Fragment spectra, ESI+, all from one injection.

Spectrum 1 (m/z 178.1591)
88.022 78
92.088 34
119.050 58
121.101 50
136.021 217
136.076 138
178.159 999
Tentative composition C12H20N+. This spectrum alone may not be enough to confirm it. Elutes at 25.5 min.

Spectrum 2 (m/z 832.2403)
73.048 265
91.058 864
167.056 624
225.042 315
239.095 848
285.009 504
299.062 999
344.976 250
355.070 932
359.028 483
Likely siloxane background ion. Elutes at 25.5 min.

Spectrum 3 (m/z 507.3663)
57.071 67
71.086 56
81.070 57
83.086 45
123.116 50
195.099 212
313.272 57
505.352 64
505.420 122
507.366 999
Fragments with one fitting formula: 81.070 C6H9+, 71.086 C5H11+. No formula scored well. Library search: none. Elutes at 25.5 min.

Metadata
Organism: Streptomyces nojiriensis
Mass spectrometer: Q Exactive HF
Study design: Test upload of LC-MS data from Streptomyces nojiriensis, strain JCM3382, with three runs that appear to be replicates.
This injection: strain: JCM3382
Project: Test upload 20210730 test Data set
Keywords: none
